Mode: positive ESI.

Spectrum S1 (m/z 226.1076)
126.0550 999 C6H8NO2+
226.1061 686 precursor
101.0597 577 C5H9O2+
108.0444 521 C6H6NO+
55.0547 253 C4H7+
83.0493 153 C5H7O+
70.0654 108 C4H8N+
116.0706 106 C5H10NO2+
83.0604 98
191.0815 87
209.0920 69
84.0445 69 C4H6NO+
59.0496 49 C3H7O+
209.1279 45
149.0709 38
72.0810 32
125.0709 32
129.0658 31
-> Ion C11H16NO4+, likely [M+H]+ of C11H15NO4; structure open. (p = 0.84). Eluted at 0.4 min.

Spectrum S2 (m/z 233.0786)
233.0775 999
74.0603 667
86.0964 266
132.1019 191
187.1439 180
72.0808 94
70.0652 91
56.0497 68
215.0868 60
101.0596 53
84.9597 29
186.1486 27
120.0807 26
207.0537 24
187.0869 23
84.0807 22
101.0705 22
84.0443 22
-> Small ions: 101.0596 C5H9O2+, 86.0964 C5H12N+, 74.0603 C3H8NO+, 72.0808 C4H10N+, 70.0652 C4H8N+, 56.0497 C3H6N+. Often a marker: 86.0964 (leucine or isoleucine immonium); isomers are possible. Eluted at 0.5 min.

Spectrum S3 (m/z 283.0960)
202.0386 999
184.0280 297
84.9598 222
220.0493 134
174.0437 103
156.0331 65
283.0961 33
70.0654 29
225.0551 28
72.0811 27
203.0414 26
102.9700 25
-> Probably not a sample metabolite as such: calcium adduct ion, CaC11H19N2O4+. (p = 0.77). Eluted at 0.5 min.

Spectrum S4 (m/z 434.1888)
434.1886 999 precursor
169.0971 378 C8H13N2O2+
201.0692 226
72.0810 197 C4H10N+
127.0866 152 C6H11N2O+
70.0654 134 C4H8N+
323.1567 101 C12H27N4O2S2+
416.1779 76 C17H30N5O3S2+ (H2O lost)
272.1423 51 C12H22N3O2S+
306.1304 50 C12H24N3O2S2+
151.0863 48 C8H11N2O+
392.1789 48 C15H30N5O3S2+ (C2H2O lost)
257.1967 47 C12H25N4O2+
84.0809 46 C5H10N+
183.1127 46 C9H15N2O2+
112.1119 44 C7H14N+
235.0565 39 C8H15N2O2S2+
159.0587 38 C6H11N2OS+
-> Ion C17H32N5O4S2+, likely [M+H]+ of C17H31N5O4S2; structure open. Likely class: Carboxylic acids and derivatives. (p = 0.87). Eluted at 0.4 min.

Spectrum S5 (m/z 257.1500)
257.1495 999 precursor
136.0757 158 C8H10NO+
239.1387 145 C12H19N2O3+ (H2O lost)
72.0810 137 C4H10N+
110.0713 136
84.0809 134 C5H10N+
70.0655 128 C4H8N+
239.1034 90
221.1277 85 C12H17N2O2+ (2 H2O lost)
129.1021 83 C6H13N2O+
86.0965 76 C5H12N+
139.0866 74 C7H11N2O+
101.0595 70 C5H9O2+
138.0663 70
125.0709 65 C6H9N2O+
112.0757 60 C6H10NO+
157.0971 49 C7H13N2O2+
195.1128 48 C10H15N2O2+ (C2H6O2 lost)
-> Tentative composition C12H21N2O4+. This ion alone may not settle the call. (p = 0.66). Eluted at 0.5 min.

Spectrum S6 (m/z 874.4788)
155.0816 999 C7H11N2O2+
127.0866 717 C6H11N2O+
70.0655 571 C4H8N+
252.1342 236 C12H18N3O3+
126.0550 203 C6H8NO2+
129.1021 191 C6H13N2O+
380.2296 188
98.0600 157 C5H8NO+
283.1759 153
244.1296 120 C10H18N3O4+
195.1127 114 C10H15N2O2+
349.1875 94
186.1237 82 C8H16N3O2+
477.2839 70
167.1182 68 C9H15N2O+
224.1386 52 C11H18N3O2+
147.0763 40
84.0809 26
-> Ion C40H64N11O11+, likely [M+H]+ of C40H63N11O11; structure open. Likely class: Polypeptides. (p = 0.86). Eluted at 0.5 min.
Candidates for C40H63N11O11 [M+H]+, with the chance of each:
NCCCCC(NC(=O)CNC(=O)C1CCCN1C(=O)C1CCCN1C(=O)C1CCCN1C(=O)C1CCCN1C(=O)CN)C(=O)N1CCCC1C(=O)NC(CCC(N)=O)C(=O)O (in silico): 14%
other: 86%

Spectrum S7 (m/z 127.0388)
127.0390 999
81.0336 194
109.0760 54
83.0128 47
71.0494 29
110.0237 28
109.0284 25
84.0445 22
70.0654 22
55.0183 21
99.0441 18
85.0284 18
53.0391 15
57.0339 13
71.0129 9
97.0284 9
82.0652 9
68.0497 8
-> Mass differences fit H2O to 109.0284, CH2O2 to 81.0336. Small ions: 109.0284 C6H5O2+, 99.0441 C5H7O2+, 85.0284 C4H5O2+, 83.0128 C4H3O2+, 81.0336 C5H5O+, 71.0494 C4H7O+, 57.0339 C3H5O+, 55.0183 C3H3O+, 53.0391 C4H5+. Eluted at 0.4 min.

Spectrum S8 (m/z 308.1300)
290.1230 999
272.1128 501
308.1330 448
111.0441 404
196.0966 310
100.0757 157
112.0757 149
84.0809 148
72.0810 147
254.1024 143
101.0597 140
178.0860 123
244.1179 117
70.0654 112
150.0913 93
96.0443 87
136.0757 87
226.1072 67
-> Small ions: 150.0913 C9H12NO+, 136.0757 C8H10NO+, 112.0757 C6H10NO+, 111.0441 C6H7O2+, 101.0597 C5H9O2+, 100.0757 C5H10NO+, 96.0443 C5H6NO+, 84.0809 C5H10N+, 72.0810 C4H10N+, 70.0654 C4H8N+. Eluted at 0.4 min.

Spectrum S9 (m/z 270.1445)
127.0866 999 C6H11N2O+
70.0654 610 C4H8N+
155.0815 531 C7H11N2O2+
110.0713 71 C5H8N3+
270.1458 71 precursor
253.1184 63 C12H17N2O4+ (NH3 lost)
72.0811 54 C4H10N+
116.0706 48 C5H10NO2+
242.1970 36
213.1229 36
128.0904 34
157.1082 31
101.0599 28
252.0863 28
235.1063 25
152.0707 24
136.0756 23
170.0448 23
-> Likely Gly-Pro-Pro, NCC(=O)N1CCCC1C(=O)N1CCCC1C(=O)O or a close isomer (C12H19N3O4, [M+H]+). Likely class: Polypeptides. (p = 0.79). Eluted at 0.4 min.
Candidates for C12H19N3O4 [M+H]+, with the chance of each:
Gly-Pro-Pro, NCC(=O)N1CCCC1C(=O)N1CCCC1C(=O)O: 79%
other: 21%

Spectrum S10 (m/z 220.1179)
60.0448 999 C2H6NO+
90.0549 894 C3H8NO2+
132.1018 799 C6H14NO2+ (C3H4O3 lost)
86.0965 647 C5H12N+
173.1284 428
202.1075 271 C9H16NO4+ (H2O lost)
220.1186 259 precursor
184.0968 218 C9H14NO3+ (2 H2O lost)
116.0342 139 C4H6NO3+ (piece *C(=O)NCCC(=O)O)
124.0757 113 C7H10NO+ (C2H8O4 lost)
133.1053 108
174.1319 83
201.1236 79
72.0447 79 C3H6NO+
103.0753 78 C5H11O2+ (piece *C(O)C(C)(C)CO)
98.0237 73 C4H4NO2+
85.0649 67 C5H9O+
87.0997 63
-> Likely pantothenic acid, CC(C)(CO)C(O)C(=O)NCCC(=O)O (C9H17NO5, [M+H]+). (p = 0.83). Eluted at 0.5 min.
Candidates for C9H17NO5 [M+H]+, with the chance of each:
pantothenic acid, CC(C)(CO)C(O)C(=O)NCCC(=O)O: 83%
other: 17%

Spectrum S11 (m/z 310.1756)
213.1234 999 C10H17N2O3+ (C5H7NO lost)
70.0654 859 C4H8N+
310.1756 380 precursor
126.0550 254 C6H8NO2+
116.0706 240 C5H10NO2+
136.0757 220 C8H10NO+
98.0601 182 C5H8NO+
195.1127 145 C10H15N2O2+
292.1293 92
214.1268 71
84.0445 68 C4H6NO+
147.0763 63 C5H11N2O3+
182.0814 53 C9H12NO3+
167.1179 51 C9H15N2O+
83.0604 50 C4H7N2+
247.1075 48 C13H15N2O3+ (C2H9NO lost)
130.0500 41 C5H8NO3+
84.0808 39
-> Likely Pro-Pro-Pro, O=C(O)C1CCCN1C(=O)C1CCCN1C(=O)C1CCCN1 or a close isomer (C15H23N3O4, [M+H]+). (p = 0.73). Eluted at 0.4 min.
Candidates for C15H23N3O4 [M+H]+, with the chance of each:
Pro-Pro-Pro, O=C(O)C1CCCN1C(=O)C1CCCN1C(=O)C1CCCN1: 73%
other: 27%

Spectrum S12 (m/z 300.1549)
70.0654 999 C4H8N+
157.0973 848 C7H13N2O2+
185.0921 565 C8H13N2O3+
213.1235 272 C10H17N2O3+ (C3H5NO2 lost)
116.0706 196 C5H10NO2+
72.0811 124 C4H10N+
60.0448 111 C2H6NO+
300.1555 106 precursor
202.0384 105
86.0965 97 C5H12N+
84.0809 81 C5H10N+
272.0774 75
101.0599 45 C5H9O2+
167.0820 45 C8H11N2O2+
201.1239 44 C9H17N2O3+ (C4H5NO2 lost)
129.1026 42 C6H13N2O+
110.0714 41 C5H8N3+
139.0867 41 C7H11N2O+
-> Likely Ser-Pro-Pro, NC(CO)C(=O)N1CCCC1C(=O)N1CCCC1C(=O)O or a close isomer (C13H21N3O5, [M+H]+). Likely class: Polypeptides. (p = 0.75). Eluted at 0.5 min.
Candidates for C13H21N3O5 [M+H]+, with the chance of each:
Ser-Pro-Pro, NC(CO)C(=O)N1CCCC1C(=O)N1CCCC1C(=O)O: 75%
other: 25%

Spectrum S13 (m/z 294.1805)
84.0809 999 C5H10N+
129.1022 257 C6H13N2O+
294.1814 151 precursor
120.0808 120 C8H10N+
277.1540 84 C15H21N2O3+ (NH3 lost)
147.1126 79 C6H15N2O2+
101.1073 58 C5H13N2+
147.0764 48 C5H11N2O3+
130.0863 48 C6H12NO2+
72.0811 46 C4H10N+
130.0499 44 C5H8NO3+
276.1429 38
84.0445 30
230.1391 28
86.0966 28
136.0754 27
258.1339 24
85.0843 23
-> [M+H]+ of C15H23N3O3; a weak lead is Lysylphenylalanine, NCCCCC(N)C(=O)NC(Cc1ccccc1)C(=O)O or something close to it. Likely class: Carboxylic acids and derivatives. (p = 0.57). Eluted at 0.4 min.
Candidates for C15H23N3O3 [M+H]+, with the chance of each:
Lysylphenylalanine, NCCCCC(N)C(=O)NC(Cc1ccccc1)C(=O)O: 57%
phenylalanyllysine, NCCCCC(NC(=O)C(N)Cc1ccccc1)C(=O)O: 6%
other: 37%

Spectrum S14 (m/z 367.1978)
127.0865 999 C6H11N2O+
70.0654 833 C4H8N+
155.0815 767 C7H11N2O2+
213.1233 490 C10H17N2O3+
252.1340 174 C12H18N3O3+
367.1978 107 precursor
116.0707 84 C5H10NO2+
126.0550 79 C6H8NO2+
270.1447 70 C12H20N3O4+ (C5H7NO lost)
173.0922 69 C7H13N2O3+
195.1127 47 C10H15N2O2+
98.0601 40 C5H8NO+
128.0901 30
156.0856 27
224.1388 23
72.0810 23
84.0809 23
-> [M+H]+ of C17H26N4O5; a weak lead is NCC(=O)N1CCCC1C(=O)N1CCCC1C(=O)N1CCCC1C(=O)O or something close to it. Likely class: Polypeptides. (p = 0.65). Eluted at 0.4 min.
Candidates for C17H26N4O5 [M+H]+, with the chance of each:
NCC(=O)N1CCCC1C(=O)N1CCCC1C(=O)N1CCCC1C(=O)O: 65%
other: 35%

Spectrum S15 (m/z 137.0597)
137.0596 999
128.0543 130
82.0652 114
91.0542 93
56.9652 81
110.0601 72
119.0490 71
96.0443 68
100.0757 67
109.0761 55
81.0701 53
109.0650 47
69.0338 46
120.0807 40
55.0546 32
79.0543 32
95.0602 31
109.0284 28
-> Mass differences fit H2O to 119.0490, CO to 109.0650, C2H4 to 109.0284, CH2O2 to 91.0542. Small ions: 109.0650 C7H9O+, 109.0284 C6H5O2+, 96.0443 C5H6NO+, 95.0602 C5H7N2+, 91.0542 C7H7+, 81.0701 C6H9+, 79.0543 C6H7+, 69.0338 C4H5O+, 55.0546 C4H7+. Often a marker: 91.0542 (benzyl or tropylium); isomers are possible. Eluted at 0.5 min.

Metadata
Organism or sample type: Homo sapiens
Mass spectrometer: Q Exactive
Preparation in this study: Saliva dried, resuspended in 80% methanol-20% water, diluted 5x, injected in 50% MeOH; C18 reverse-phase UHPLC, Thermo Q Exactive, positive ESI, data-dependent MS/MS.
Time: 16:00 h
Material: saliva
Extract: 80% methanol
Project: SEED - Saliva Dataset
MassIVE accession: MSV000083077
